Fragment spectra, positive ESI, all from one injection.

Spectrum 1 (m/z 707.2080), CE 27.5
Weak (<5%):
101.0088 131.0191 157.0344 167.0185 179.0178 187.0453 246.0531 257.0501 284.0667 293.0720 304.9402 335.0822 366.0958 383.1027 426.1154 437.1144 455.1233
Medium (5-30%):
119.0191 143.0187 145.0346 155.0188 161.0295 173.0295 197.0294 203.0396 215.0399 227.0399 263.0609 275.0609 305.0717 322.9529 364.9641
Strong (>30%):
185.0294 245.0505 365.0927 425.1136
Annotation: Ranked ion formulas (unconfirmed): C35H35N2O14+ 0.17. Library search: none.

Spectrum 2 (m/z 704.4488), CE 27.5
Weak (<5%):
71.0737 98.9846 104.1073
Medium (5-30%):
60.0816 [C3H10N+] 124.9999 [C2H6O4P+] 704.4485 [precursor]
Strong (>30%):
86.0970 [C5H12N+] 184.0732 [C5H15NO4P+]
Annotation: Tentatively the lipid PC 28:3;O2 (C36H66NO10P, [M+H]+).

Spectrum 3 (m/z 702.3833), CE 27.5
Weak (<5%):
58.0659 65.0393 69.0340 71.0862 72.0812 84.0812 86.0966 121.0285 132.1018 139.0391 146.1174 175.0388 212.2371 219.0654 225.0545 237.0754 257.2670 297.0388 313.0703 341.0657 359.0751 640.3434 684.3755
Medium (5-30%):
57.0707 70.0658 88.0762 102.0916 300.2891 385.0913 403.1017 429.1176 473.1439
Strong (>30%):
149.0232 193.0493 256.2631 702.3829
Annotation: Ranked ion formulas (unconfirmed): C38H56NO11+ 0.63. If right, neutral C38H55NO11, [M+H]+. Under C38H56NO11+: fragment formulas: 473.1439 C24H25O10+, 429.1176 C22H21O9+, 403.1017 C20H19O9+, 385.0913 C20H17O8+, 341.0657 C18H13O7+, 300.2891 C18H38NO2+, 256.2631 C16H34NO+, 237.0754 C12H13O5+, 193.0493 C10H9O4+, 149.0232 C8H5O3+, 146.1174 C7H16NO2+, 102.0916 C5H12NO+, 88.0762 C4H10NO+, 71.0862 C5H11+, 70.0658 C4H8N+, 65.0393 C5H5+, 58.0659 C3H8N+, 57.0707 C4H9+. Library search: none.

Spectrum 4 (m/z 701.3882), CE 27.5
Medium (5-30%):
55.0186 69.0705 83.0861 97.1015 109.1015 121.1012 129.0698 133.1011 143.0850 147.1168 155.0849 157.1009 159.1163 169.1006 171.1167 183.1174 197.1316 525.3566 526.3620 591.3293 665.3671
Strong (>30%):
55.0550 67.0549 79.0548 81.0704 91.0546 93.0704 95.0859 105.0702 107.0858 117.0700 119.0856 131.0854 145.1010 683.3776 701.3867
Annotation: Neutral losses: H2O to 683.3776, 2 H2O to 665.3671, C6H8O6 to 525.3566. Small ions: 171.1167 C13H15+, 157.1009 C12H13+, 147.1168 C11H15+, 145.1010 C11H13+, 133.1011 C10H13+, 131.0854 C10H11+, 129.0698 C10H9+, 121.1012 C9H13+, 119.0856 C9H11+, 117.0700 C9H9+, 109.1015 C8H13+, 107.0858 C8H11+, 105.0702 C8H9+, 97.1015 C7H13+, 95.0859 C7H11+, 93.0704 C7H9+, 91.0546 C7H7+, 81.0704 C6H9+, 79.0548 C6H7+. No confident formula. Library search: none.

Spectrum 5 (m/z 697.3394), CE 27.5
Weak (<5%):
57.0344 [C3H5O+] 61.0293 [C2H5O2+] 67.0550 [C5H7+] 69.0342 [C4H5O+] 73.0291 [C3H5O2+] 79.0548 [C6H7+] 81.0704 [C6H9+] 83.0497 [C5H7O+] 83.0860 [C6H11+] 91.0394 [C3H7O3+] 91.0547 [C7H7+] 93.0703 [C7H9+] 95.0495 [C6H7O+] 97.0289 [C5H5O2+] 101.0239 [C4H5O3+] 105.0702 [C8H9+] 107.0495 [C7H7O+] 119.0861 [C9H11+] 127.0391 [C6H7O3+] 129.0701 [C10H9+] 133.1015 [C10H13+] 147.0442 [C9H7O2+] 147.1170 [C11H15+] 157.1014 [C12H13+] 163.0394 [C9H7O3+] 193.1219 [C12H17O2+] 243.0846 [C9H16NaO6+] 251.1263 [C12H20NaO4+] 287.0548 [C15H11O6+] 301.0712 [C16H13O6+] 316.0951 369.1338 [C21H21O6+]
Medium (5-30%):
81.0341 [C5H5O+] 85.0290 [C4H5O2+] 469.2042 [C21H34NaO10+]
Strong (>30%):
697.3395 [precursor]
Annotation: Tentatively the lipid MGDG 24:4;O4 (C33H54O14, [M+Na]+).

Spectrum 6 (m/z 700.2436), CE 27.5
Medium (5-30%):
55.0187 [C3H3O+] 69.0342 [C4H5O+] 70.0657 73.0290 [C3H5O2+] 81.0341 [C5H5O+] 85.0289 [C4H5O2+] 99.0079 [C4H3O3+] 99.0444 [C5H7O2+] 107.0494 [C7H7O+] 119.0491 [C8H7O+] 137.0593 [C8H9O2+] 145.0293 [C9H5O2+] 165.0546 [C9H9O3+] 165.0698 [C13H9+] 177.0550 [C10H9O3+] 183.0802 [C13H11O+] 211.0750 [C14H11O2+] 228.0778 235.0753 [C16H11O2+] 242.0928 243.0498 [C10H11O7+] 243.1012 [C15H15O3+] 247.0592 248.0627 263.0699 [C17H11O3+] 295.0959 [C18H15O4+] 309.0959 323.0912 [C19H15O5+] 341.1014 [C19H17O6+] 359.1119 [C19H19O7+]
Strong (>30%):
97.0288 [C5H5O2+] 109.0286 [C6H5O2+] 127.0390 [C6H7O3+] 145.0495 [C6H9O4+] 147.0439 [C9H7O2+] 261.0603 [C10H13O8+]
Annotation: Tentative composition C31H42NO17+.

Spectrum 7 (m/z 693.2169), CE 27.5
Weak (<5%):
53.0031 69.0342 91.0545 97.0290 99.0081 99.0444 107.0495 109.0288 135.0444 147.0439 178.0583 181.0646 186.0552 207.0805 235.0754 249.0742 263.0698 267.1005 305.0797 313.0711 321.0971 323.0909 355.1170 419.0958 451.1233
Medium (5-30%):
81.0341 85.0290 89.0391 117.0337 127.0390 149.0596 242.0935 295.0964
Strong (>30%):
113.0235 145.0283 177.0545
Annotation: Ranked ion formulas (unconfirmed): C36H37O14+ 0.82. If right, neutral C36H36O14, [M+H]+. Under C36H37O14+: fragment formulas: 323.0909 C19H15O5+, 295.0964 C18H15O4+, 177.0545 C10H9O3+, 149.0596 C9H9O2+, 145.0283 C9H5O2+, 127.0390 C6H7O3+, 117.0337 C8H5O+, 113.0235 C5H5O3+, 89.0391 C7H5+, 85.0290 C4H5O2+, 81.0341 C5H5O+. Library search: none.

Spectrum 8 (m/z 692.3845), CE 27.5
Medium (5-30%):
55.0551 [C4H7+] 57.0343 [C3H5O+] 67.0550 [C5H7+] 79.0548 [C6H7+] 83.0498 [C5H7O+] 93.0704 [C7H9+] 95.0860 [C7H11+] 105.0702 [C8H9+] 107.0495 [C7H7O+] 107.0860 [C8H11+] 111.0807 [C7H11O+] 113.0236 [C5H5O3+] 117.0337 [C8H5O+] 119.0857 [C9H11+] 121.1013 [C9H13+] 129.0700 [C10H9+] 131.0855 [C10H11+] 133.1011 [C10H13+] 145.0283 [C9H5O2+] 147.1168 [C11H15+] 157.1012 [C12H13+] 175.1117 [C12H15O+] 459.2740
Strong (>30%):
81.0341 [C5H5O+] 81.0705 [C6H9+] 83.0861 [C6H11+] 85.0290 [C4H5O2+] 91.0547 [C7H7+] 95.0496 [C6H7O+] 177.0544 [C10H9O3+] 193.1223 [C12H17O2+] 211.1327 [C12H19O3+] 267.1589 [C15H23O4+] 285.1694 [C15H25O5+] 477.2847 495.2948 [C27H43O8+]
Annotation: Tentatively the lipid MGDG 24:4;O4 (C33H54O14, [M+NH4]+).

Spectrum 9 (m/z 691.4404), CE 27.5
Medium (5-30%):
55.0550 [C4H7+] 69.0706 [C5H9+] 83.0497 [C5H7O+] 83.0861 [C6H11+] 95.0497 [C6H7O+] 97.0288 [C5H5O2+] 109.1015 [C8H13+] 117.0700 [C9H9+] 119.0856 [C9H11+] 121.1013 [C9H13+] 127.0390 [C6H7O3+] 129.0549 [C6H9O3+] 131.0855 [C10H11+] 133.1010 [C10H13+] 135.1167 [C10H15+] 145.1009 [C11H13+] 147.1165 [C11H15+] 149.1323 [C11H17+] 159.1167 [C12H15+] 173.0443 [C7H9O5+] 195.1377 [C12H19O2+] 269.1746 [C15H25O4+] 335.2576 [C21H35O3+] 503.3727 [C31H51O5+] 529.3890 [C33H53O5+] 691.4412 [precursor]
Strong (>30%):
67.0549 [C5H7+] 69.0342 [C4H5O+] 79.0548 [C6H7+] 81.0341 [C5H5O+] 81.0704 [C6H9+] 91.0547 [C7H7+] 93.0703 [C7H9+] 95.0860 [C7H11+] 105.0701 [C8H9+] 107.0858 [C8H11+]
Annotation: Tentative composition C39H63O10+.

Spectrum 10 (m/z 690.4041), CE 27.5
Medium (5-30%):
55.0551 [C4H7+] 57.0343 [C3H5O+] 69.0705 [C5H9+] 71.0499 [C4H7O+] 79.0548 [C6H7+] 83.0861 [C6H11+] 85.0288 [C4H5O2+] 91.0547 [C7H7+] 93.0704 [C7H9+] 95.0495 [C6H7O+] 95.0859 [C7H11+] 97.1014 [C7H13+] 105.0701 [C8H9+] 107.0495 [C7H7O+] 107.0858 [C8H11+] 109.0649 [C7H9O+] 109.1014 [C8H13+] 117.0701 [C9H9+] 119.0857 [C9H11+] 121.0648 [C8H9O+] 121.1012 [C9H13+] 129.0699 [C10H9+] 131.0855 [C10H11+] 133.1012 [C10H13+] 193.1225 [C12H17O2+] 267.1587 [C15H23O4+] 301.1996 351.1826 [C22H25NO3+•] 417.2628 443.2778 493.3138
Strong (>30%):
67.0550 [C5H7+] 81.0341 [C5H5O+] 81.0705 [C6H9+] 435.2736 [C25H39O6+] 461.2893
Annotation: C34H60NO13+; most likely C34H56O13 as [M+NH4]+. No structure assigned.

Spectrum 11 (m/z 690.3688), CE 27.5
Medium (5-30%):
55.0550 [C4H7+] 57.0343 [C3H5O+] 67.0550 [C5H7+] 69.0707 [C5H9+] 81.0704 [C6H9+] 83.0497 [C5H7O+] 83.0861 [C6H11+] 85.0290 [C4H5O2+] 91.0547 [C7H7+] 95.0496 [C6H7O+] 105.0702 [C8H9+] 107.0495 [C7H7O+] 107.0858 [C8H11+] 119.0857 [C9H11+] 121.1013 [C9H13+] 133.1010 [C10H13+] 145.0282 [C9H5O2+] 145.1011 [C11H13+] 157.1011 [C12H13+] 175.1114 [C12H15O+] 177.0546 [C10H9O3+] 181.1224 [C11H17O2+] 193.1222 [C12H17O2+] 267.1591 [C15H23O4+]
Strong (>30%):
79.0548 [C6H7+] 81.0341 [C5H5O+] 93.0703 [C7H9+] 95.0859 [C7H11+] 135.1167 [C10H15+] 163.1116 [C11H15O+] 211.1326 [C12H19O3+] 227.1275 [C12H19O4+] 283.1537 [C15H23O5+] 285.1694 [C15H25O5+] 475.2685 493.2791 [C27H41O8+]
Annotation: Tentatively the lipid MGDG 24:5;O4 (C33H52O14, [M+NH4]+).

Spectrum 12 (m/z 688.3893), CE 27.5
Medium (5-30%):
53.0394 [C4H5+] 57.0342 [C3H5O+] 69.0706 [C5H9+] 72.0816 83.0497 [C5H7O+] 83.0861 [C6H11+] 85.0289 [C4H5O2+] 95.0860 [C7H11+] 107.0856 [C8H11+] 109.0649 [C7H9O+] 109.1015 [C8H13+] 129.0697 [C10H9+] 131.0853 [C10H11+] 133.1011 [C10H13+] 145.1009 [C11H13+] 161.1326 [C12H17+] 171.1169 [C13H15+]
Strong (>30%):
55.0550 [C4H7+] 67.0550 [C5H7+] 79.0548 [C6H7+] 81.0340 [C5H5O+] 81.0705 [C6H9+] 91.0546 [C7H7+] 93.0703 [C7H9+] 95.0496 [C6H7O+] 105.0702 [C8H9+] 119.0856 [C9H11+] 147.1167 [C11H15+] 193.1224 [C12H17O2+] 207.1382 [C13H19O2+] 211.1327 [C12H19O3+] 267.1593 [C15H23O4+] 281.1744 [C16H25O4+] 285.1691 [C15H25O5+] 473.2888 491.2996 [C28H43O7+]
Annotation: C34H58NO13+; most likely C34H54O13 as [M+NH4]+. No structure assigned.

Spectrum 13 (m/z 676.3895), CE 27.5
Medium (5-30%):
55.0550 [C4H7+] 57.0344 [C3H5O+] 69.0706 [C5H9+] 79.0548 [C6H7+] 83.0497 [C5H7O+] 83.0862 [C6H11+] 85.0290 [C4H5O2+] 91.0547 [C7H7+] 95.0495 [C6H7O+] 95.0859 [C7H11+] 97.0654 [C6H9O+] 105.0702 [C8H9+] 107.0858 [C8H11+] 111.0806 [C7H11O+] 119.0857 [C9H11+] 121.1013 [C9H13+] 129.0701 [C10H9+] 131.0856 [C10H11+] 133.1013 [C10H13+] 147.1170 [C11H15+] 149.1324 [C11H17+] 157.1012 [C12H13+] 159.1164 [C12H15+] 175.1121 [C12H15O+] 193.1221 [C12H17O2+] 195.1381 [C12H19O2+] 267.1588 [C15H23O4+] 285.1692 [C15H25O5+]
Strong (>30%):
67.0550 [C5H7+] 81.0341 [C5H5O+] 81.0705 [C6H9+] 93.0703 [C7H9+] 211.1327 [C12H19O3+] 269.1745 [C15H25O4+] 461.2893 479.2999 [C27H43O7+]
Annotation: C33H58NO13+; most likely C33H54O13 as [M+NH4]+. No structure assigned.

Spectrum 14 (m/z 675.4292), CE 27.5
Weak (<5%):
55.0550 [C4H7+] 67.0550 [C5H7+] 69.0705 [C5H9+] 69.9139 79.0548 [C6H7+] 81.0340 [C5H5O+] 81.0705 [C6H9+] 83.0499 [C5H7O+] 83.0860 [C6H11+] 86.0969 [C5H12N+] 91.0546 [C7H7+] 93.0705 [C7H9+] 95.0862 [C7H11+] 98.9845 100.1125 [C6H14N+] 105.0705 [C8H9+] 122.0947 [C6H13NNa+] 154.0839 [C6H13NNaO2+] 168.0993 [C7H15NNaO2+] 175.1123 [C12H15O+] 184.0738 [C10H11NNaO+] 236.1251 311.2577 [C19H35O3+] 444.2834 [C23H39N3NaO4+] 476.2715 503.3757 [C32H47N4O+] 562.3453 [C28H49N3NaO7+]
Medium (5-30%):
150.0523 [C6H9NNaO2+] 222.1098 [C10H17NNaO3+] 277.1523 [C13H22N2NaO3+] 349.2096 [C17H30N2NaO4+] 377.2041 449.2605 [C19H37N4O8+] 490.2881 [C24H41N3NaO6+] 603.3734 [C30H52N4NaO7+ loss of C4H8O]
Strong (>30%):
675.4293 [precursor]
Annotation: Tentative composition C34H60N4NaO8+.

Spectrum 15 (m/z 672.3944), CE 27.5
Weak (<5%):
53.0392 57.0344 [C3H5O+] 81.0341 [C5H5O+] 97.0651 [C6H9O+] 109.1014 111.0807 117.0703 [C9H9+] 131.0855 [C10H11+] 145.1009 159.1166 161.1323 476.3095
Medium (5-30%):
55.0551 [C4H7+] 69.0706 [C5H9+] 83.0498 [C5H7O+] 83.0861 [C6H11+] 91.0547 [C7H7+] 95.0496 [C6H7O+] 95.0859 [C7H11+] 105.0703 [C8H9+] 107.0858 [C8H11+] 119.0858 [C9H11+] 121.1013 [C9H13+] 129.0699 [C10H9+] 133.1011 [C10H13+] 147.1168 [C11H15+] 149.1324 [C11H17+] 171.1166 [C13H15+] 207.1376 [C13H19O2+] 269.1745 [C15H25O4+] 281.1743 [C16H25O4+]
Strong (>30%):
67.0550 [C5H7+] 79.0548 [C6H7+] 81.0705 [C6H9+] 93.0703 [C7H9+] 475.3050 [C28H43O6+]
Annotation: C34H58NO12+; most likely C34H54O12 as [M+NH4]+. No structure assigned.

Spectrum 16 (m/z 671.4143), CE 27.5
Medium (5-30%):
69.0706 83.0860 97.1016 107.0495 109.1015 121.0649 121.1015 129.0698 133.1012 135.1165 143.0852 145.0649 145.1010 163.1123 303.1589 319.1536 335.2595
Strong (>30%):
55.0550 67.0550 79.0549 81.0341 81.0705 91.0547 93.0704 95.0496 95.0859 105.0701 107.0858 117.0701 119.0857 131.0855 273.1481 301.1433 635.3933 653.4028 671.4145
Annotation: Neutral losses: 2 H2O to 635.3933. Small ions: 163.1123 C11H15O+, 145.1010 C11H13+, 143.0852 C11H11+, 135.1165 C10H15+, 133.1012 C10H13+, 131.0855 C10H11+, 129.0698 C10H9+, 121.1015 C9H13+, 121.0649 C8H9O+, 119.0857 C9H11+, 117.0701 C9H9+, 109.1015 C8H13+, 107.0858 C8H11+, 107.0495 C7H7O+, 105.0701 C8H9+, 97.1016 C7H13+, 95.0859 C7H11+, 95.0496 C6H7O+, 93.0704 C7H9+, 91.0547 C7H7+, 83.0860 C6H11+, 81.0341 C5H5O+. No confident formula. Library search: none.

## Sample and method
Source given for the study: Cyperus rotundus
Instrument: Q Exactive
Project: Reference metabolome of Cyperus rotundus, several tissues, redundant spectra removed
